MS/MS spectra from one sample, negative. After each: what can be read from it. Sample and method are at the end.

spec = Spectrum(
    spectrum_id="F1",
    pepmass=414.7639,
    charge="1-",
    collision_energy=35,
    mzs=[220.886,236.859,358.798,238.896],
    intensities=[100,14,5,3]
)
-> Likely inorganic or metal-containing ion. (p = 0.80). tR 19.0 min.

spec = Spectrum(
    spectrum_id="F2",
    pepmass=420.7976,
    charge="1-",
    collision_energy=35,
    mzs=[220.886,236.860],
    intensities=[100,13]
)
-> Likely inorganic or metal-containing ion. (p = 0.80). tR 18.9 min.

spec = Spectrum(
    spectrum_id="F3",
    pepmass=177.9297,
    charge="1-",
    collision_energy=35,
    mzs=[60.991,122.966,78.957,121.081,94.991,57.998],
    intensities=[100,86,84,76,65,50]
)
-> Likely inorganic or metal-containing ion. A better scan would help confirm this. (p = 0.78). tR 18.8 min.

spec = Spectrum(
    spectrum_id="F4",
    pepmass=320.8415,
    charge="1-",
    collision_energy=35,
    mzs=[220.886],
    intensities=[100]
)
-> Likely inorganic or metal-containing ion. (p = 0.80). tR 18.9 min.

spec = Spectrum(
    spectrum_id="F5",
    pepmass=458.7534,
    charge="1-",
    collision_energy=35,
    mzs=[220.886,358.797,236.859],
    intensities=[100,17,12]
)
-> Likely inorganic or metal-containing ion. (p = 0.80). tR 18.9 min.

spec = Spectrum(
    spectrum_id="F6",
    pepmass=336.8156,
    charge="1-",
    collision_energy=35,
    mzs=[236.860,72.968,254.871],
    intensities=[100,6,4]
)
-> Likely inorganic or metal-containing ion. (p = 0.80). tR 18.8 min.

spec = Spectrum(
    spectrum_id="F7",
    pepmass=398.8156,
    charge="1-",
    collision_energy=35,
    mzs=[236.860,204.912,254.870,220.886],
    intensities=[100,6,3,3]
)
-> Likely inorganic or metal-containing ion. (p = 0.80). tR 18.9 min.

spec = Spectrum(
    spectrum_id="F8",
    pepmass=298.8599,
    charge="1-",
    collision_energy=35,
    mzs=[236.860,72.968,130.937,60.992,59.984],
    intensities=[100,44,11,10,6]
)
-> Likely inorganic or metal-containing ion. (p = 0.80). tR 18.9 min.

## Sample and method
Species: Mus musculus
Mass spectrometer: Thermo Q Exactive Orbitrap
Run details: treatment: 13C-glucose infusion of dam for 3 hours; health: normal pregnancy (euglycemic); material: fetal brain; genotype: wild type dam; time: embryonic day 15
Data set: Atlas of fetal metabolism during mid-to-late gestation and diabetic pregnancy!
